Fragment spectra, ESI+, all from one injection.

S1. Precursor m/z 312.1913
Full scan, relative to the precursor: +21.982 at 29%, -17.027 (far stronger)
70.065 = 100 [C4H8N+]
72.081 = 7 [C4H10N+]
116.070 = 13 [C5H10NO2+ (loss of C10H16N2O2)]
169.133 = 24 [C9H17N2O+ (loss of C6H9NO3)]
212.090 = 3
223.094 = 4
266.101 = 4
Call: [M+H]+ of C15H25N3O4; a weak lead is Pro-Val-Pro, CC(C)C(NC(=O)C1CCCN1)C(=O)N1CCCC1C(=O)O or something close to it. Class: Carboxylic acids and derivatives. Eluted at 274 s. CE 50.
Ranked candidates for C15H25N3O4 [M+H]+: 64% Pro-Val-Pro, CC(C)C(NC(=O)C1CCCN1)C(=O)N1CCCC1C(=O)O; 6% Val-pro-pro, CC(C)C(N)C(=O)N1CCCC1C(=O)N1CCCC1C(=O)O; 30% none of these

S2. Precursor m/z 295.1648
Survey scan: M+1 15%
56.049 = 13 [C3H6N+]
61.011 = 7
70.065 = 4 [C4H8N+]
86.097 = 12 [C5H12N+]
87.100 = 6
91.054 = 48 [C7H7+]
92.058 = 29
93.045 = 3
93.061 = 11
103.055 = 4 [C8H7+ (loss of C7H16N2O4)]
104.053 = 7
107.049 = 5 [C7H7O+ (loss of C8H16N2O3)]
110.071 = 38
119.049 = 25 [C8H7O+ (loss of C7H16N2O3)]
120.053 = 21
120.081 = 34 [C8H10N+ (loss of C7H13NO4)]
121.055 = 9
123.071 = 4
136.076 = 100 [C8H10NO+ (loss of C7H13NO3)]
137.079 = 78
138.082 = 56
138.129 = 4 [C9H16N+ (loss of C6H7NO4)]
156.078 = 4
166.061 = 4
Call: [M+H]+ of C15H22N2O4; a weak lead is H-Tyr-Leu-OH, CC(C)CC(NC(=O)C(N)Cc1ccc(O)cc1)C(=O)O or something close to it. Class: Carboxylic acids and derivatives. Eluted at 274 s. CE 50.
Ranked candidates for C15H22N2O4 [M+H]+: 14% H-Tyr-Leu-OH, CC(C)CC(NC(=O)C(N)Cc1ccc(O)cc1)C(=O)O; 4% H-Leu-Tyr-OH, CC(C)CC(N)C(=O)NC(Cc1ccc(O)cc1)C(=O)O; 3% H-Tyr-Ile-OH, CCC(C)C(NC(=O)C(N)Cc1ccc(O)cc1)C(=O)O; 79% none of these

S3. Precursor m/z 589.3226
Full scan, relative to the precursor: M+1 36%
70.065 = 54 [C4H8N+]
86.097 = 40 [C5H12N+]
136.076 = 100 [C8H10NO+]
200.124 = 39
Call: Likely H-Tyr-Leu-OH, CC(C)CC(NC(=O)C(N)Cc1ccc(O)cc1)C(=O)O or a close isomer (C15H22N2O4, [2M+H]+). Class: Carboxylic acids and derivatives. Another ion of the same compound would help confirm this. Eluted at 274 s. CE 50.

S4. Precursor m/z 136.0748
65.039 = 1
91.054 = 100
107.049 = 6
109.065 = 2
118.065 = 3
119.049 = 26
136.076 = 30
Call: Mass differences fit CH3NO to 91.054. Low-mass fragments fit 107.049 C7H7O+, 91.054 C7H7+. No formula scored well. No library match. The spectrum may be mixed. Eluted at 274 s. CE 50.

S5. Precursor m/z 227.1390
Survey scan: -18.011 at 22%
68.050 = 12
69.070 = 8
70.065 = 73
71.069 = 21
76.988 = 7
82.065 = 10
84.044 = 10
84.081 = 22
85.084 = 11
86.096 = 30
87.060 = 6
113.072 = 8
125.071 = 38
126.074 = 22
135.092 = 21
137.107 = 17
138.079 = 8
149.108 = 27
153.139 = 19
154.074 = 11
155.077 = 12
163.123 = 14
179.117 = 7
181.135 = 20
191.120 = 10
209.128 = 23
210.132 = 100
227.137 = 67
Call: Mass differences fit H2O to 209.128, CH2O2 + H2O to 163.123, C2H2O3 to 153.139. Low-mass fragments fit 163.123 C10H15N2+, 153.139 C9H17N2+, 137.107 C8H13N2+, 135.092 C8H11N2+, 125.071 C6H9N2O+, 86.096 C5H12N+, 84.081 C5H10N+, 84.044 C4H6NO+, 82.065 C5H8N+, 70.065 C4H8N+, 69.070 C5H9+, 68.050 C4H6N+. No formula scored well. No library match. Eluted at 274 s. CE 50.

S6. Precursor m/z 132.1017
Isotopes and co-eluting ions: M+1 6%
41.038 = 2
43.054 = 3
44.049 = 12 [C2H6N+ (loss of C4H8O2)]
86.096 = 100 [C5H12N+ (loss of CH2O2)]
132.102 = 4 [C6H14NO2+ (precursor)]
Call: Likely Leucine, CC(C)CC(N)C(=O)O or a close isomer (C6H13NO2, [M+H]+). Class: Carboxylic acids and derivatives. Eluted at 275 s. CE 50.
Ranked candidates for C6H13NO2 [M+H]+: 82% Leucine, CC(C)CC(N)C(=O)O; 18% none of these

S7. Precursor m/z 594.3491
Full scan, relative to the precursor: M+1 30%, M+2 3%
70.065 = 100 [C4H8N+]
86.096 = 5 [C5H12N+]
116.071 = 2
120.081 = 6 [C8H10N+]
173.130 = 2
187.144 = 4
260.852 = 2
263.139 = 16 [C14H19N2O3+]
293.047 = 2
Call: Best ion formula, uncertain: C29H48N5O8+. Eluted at 275 s. CE 50.

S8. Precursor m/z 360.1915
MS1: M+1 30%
70.065 = 100 [C4H8N+]
72.081 = 4
84.044 = 3
86.096 = 10 [C5H12N+]
98.060 = 4
116.071 = 5 [C5H10NO2+]
120.081 = 9 [C8H10N+]
126.055 = 1
215.141 = 1
217.133 = 7 [C13H17N2O+ (loss of C6H9NO3)]
263.139 = 11 [C14H19N2O3+ (loss of C5H7NO)]
360.193 = 1 [C19H26N3O4+ (precursor)]
Call: Likely Pro-Pro-Phe, O=C(O)C(Cc1ccccc1)NC(=O)C1CCCN1C(=O)C1CCCN1 or a close isomer (C19H25N3O4, [M+H]+). Class: Polypeptides. Eluted at 275 s. CE 50.
Ranked candidates for C19H25N3O4 [M+H]+: 73% Pro-Pro-Phe, O=C(O)C(Cc1ccccc1)NC(=O)C1CCCN1C(=O)C1CCCN1; 27% none of these

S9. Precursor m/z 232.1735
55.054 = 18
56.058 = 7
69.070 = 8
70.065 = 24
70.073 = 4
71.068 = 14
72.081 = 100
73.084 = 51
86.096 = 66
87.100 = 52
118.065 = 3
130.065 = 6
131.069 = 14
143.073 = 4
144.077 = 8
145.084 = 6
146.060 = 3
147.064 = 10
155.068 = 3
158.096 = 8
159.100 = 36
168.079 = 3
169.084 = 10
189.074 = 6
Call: [M+H]+ of C11H22N2O3; a weak lead is ValylIsoleucine, CCC(C)C(NC(=O)C(N)C(C)C)C(=O)O or something close to it. Class: Carboxylic acids and derivatives. What was isolated is the M+1 isotope of that ion. Eluted at 275 s. CE 50.

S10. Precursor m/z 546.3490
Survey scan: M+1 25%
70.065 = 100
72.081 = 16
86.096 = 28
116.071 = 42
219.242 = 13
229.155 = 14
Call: Low-mass fragments fit 116.071 C5H10NO2+, 86.096 C5H12N+, 72.081 C4H10N+, 70.065 C4H8N+. No formula scored well. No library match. Eluted at 275 s. CE 50.

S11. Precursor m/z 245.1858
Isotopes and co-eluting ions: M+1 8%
69.070 = 7 [C5H9+ (loss of C7H16N2O3)]
70.065 = 9 [C4H8N+ (loss of C8H17NO3)]
84.081 = 3
86.096 = 100 [C5H12N+ (loss of C7H13NO3)]
98.060 = 2
120.081 = 2
132.102 = 2
181.097 = 2
Call: [M+H]+ of C12H24N2O3; a weak lead is H-Leu-Ile-OH, CCC(C)C(NC(=O)C(N)CC(C)C)C(=O)O or something close to it. Class: Carboxylic acids and derivatives. Eluted at 276 s. CE 50.

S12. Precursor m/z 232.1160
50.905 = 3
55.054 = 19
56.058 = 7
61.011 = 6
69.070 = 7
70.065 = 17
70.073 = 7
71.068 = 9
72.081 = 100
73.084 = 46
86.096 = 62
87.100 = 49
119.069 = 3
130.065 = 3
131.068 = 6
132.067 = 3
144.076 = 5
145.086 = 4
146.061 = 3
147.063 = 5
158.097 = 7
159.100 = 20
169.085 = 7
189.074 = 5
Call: The ion is C13H15N2O2+. What was isolated is the M+1 isotope of that ion. The spectrum may be mixed. Eluted at 276 s. CE 50.

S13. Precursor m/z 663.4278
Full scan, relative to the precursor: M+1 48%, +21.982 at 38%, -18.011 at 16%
70.065 = 19 [C4H8N+]
72.081 = 25 [C4H10N+]
74.060 = 32 [C3H8NO+]
86.096 = 98 [C5H12N+]
173.129 = 47 [C8H17N2O2+]
187.144 = 100 [C9H19N2O2+]
495.276 = 25 [C19H39N6O9+ (loss of C11H20O)]
Call: Ion C30H59N6O10+, likely [2M+H]+ of C15H29N3O5; structure open. Another ion of the same compound would help confirm this. Eluted at 276 s. CE 50.

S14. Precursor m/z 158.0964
40.977 = 3
41.039 = 6 [C3H5+ (loss of C8H7N)]
42.034 = 4 [C2H4N+ (loss of C9H8)]
43.054 = 5 [C3H7+ (loss of C8H5N)]
44.049 = 16 [C2H6N+ (loss of C9H6)]
56.049 = 66 [C3H6N+ (loss of C8H6)]
61.011 = 6
69.070 = 17 [C5H9+ (loss of C6H3N)]
70.065 = 21 [C4H8N+ (loss of C7H4)]
71.086 = 6
102.055 = 7
112.112 = 55
117.057 = 7
117.070 = 4
130.065 = 11 [C9H8N+ (loss of C2H4)]
143.073 = 100 [C10H9N+•]
158.097 = 86 [C11H12N+ (precursor)]
Call: Ion C11H12N+, likely [M+H]+ of C11H11N; structure open. The spectrum may be mixed. Eluted at 276 s. CE 50.

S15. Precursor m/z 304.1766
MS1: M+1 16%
55.054 = 1
58.065 = 8 [C3H8N+]
60.056 = 6
70.065 = 10 [C4H8N+]
71.049 = 3
91.054 = 49 [C7H7+]
97.076 = 1
98.060 = 46 [C5H8NO+]
99.068 = 4
103.054 = 2
112.087 = 3
115.087 = 2
119.072 = 1
120.081 = 29 [C8H10N+ (loss of C7H12N4O2)]
130.065 = 7 [C9H8N+ (loss of C6H14N4O2)]
132.080 = 1
144.081 = 2
147.091 = 1
158.060 = 2
170.096 = 3
172.076 = 2
172.112 = 9 [C12H14N+ (loss of C3H8N4O2)]
175.087 = 9 [C10H11N2O+ (loss of C5H11N3O)]
199.123 = 2
200.107 = 21 [C13H14NO+ (loss of C2H8N4O)]
203.081 = 1
212.238 = 4
216.149 = 2
217.134 = 43 [C13H17N2O+ (loss of C2H5N3O)]
244.144 = 4
245.128 = 100 [C14H17N2O2+ (loss of CH5N3)]
287.150 = 9 [C15H19N4O2+ (loss of NH3)]
304.177 = 35 [C15H22N5O2+ (precursor)]
Call: Likely N=C(N)NCCCC1NC(=O)C(Cc2ccccc2)NC1=O or a close isomer (C15H21N5O2, [M+H]+). Class: Carboxylic acids and derivatives. Eluted at 277 s. CE 50.
Ranked candidates for C15H21N5O2 [M+H]+: 77% N=C(N)NCCCC1NC(=O)C(Cc2ccccc2)NC1=O; 23% none of these

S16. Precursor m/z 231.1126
55.054 = 14 [C4H7+ (loss of C9H8N2O2)]
56.050 = 1
57.057 = 2
69.070 = 8 [C5H9+ (loss of C8H6N2O2)]
70.065 = 27 [C4H8N+ (loss of C9H7NO2)]
71.068 = 11
72.081 = 100 [C4H10N+ (loss of C9H5NO2)]
74.024 = 2
86.096 = 84
116.070 = 2
118.065 = 2
118.076 = 2
118.086 = 1
130.065 = 6 [C9H8N+ indolylmethyl (quinolinium)]
132.102 = 2
143.073 = 4
144.081 = 2
146.059 = 4
154.065 = 2
158.097 = 13 [C11H12N+ (loss of C2H3NO2)]
168.081 = 3
188.071 = 3
Call: Likely Tetrahydroharman-3-carboxylic acid, CC1NC(C(=O)O)Cc2c1[nH]c1ccccc21 (C13H14N2O2, [M+H]+). The spectrum may be mixed. Eluted at 277 s. CE 50.
Ranked candidates for C13H14N2O2 [M+H]+: 83% Tetrahydroharman-3-carboxylic acid, CC1NC(C(=O)O)Cc2c1[nH]c1ccccc21; 17% none of these

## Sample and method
Species: Escherichia coli
Acquired on: Thermo Orbitrap Exploris 240
Sample metadata: strain: clinical isolate; time: 2 h; dose: 4x MIC; material: culture supernatant
Project: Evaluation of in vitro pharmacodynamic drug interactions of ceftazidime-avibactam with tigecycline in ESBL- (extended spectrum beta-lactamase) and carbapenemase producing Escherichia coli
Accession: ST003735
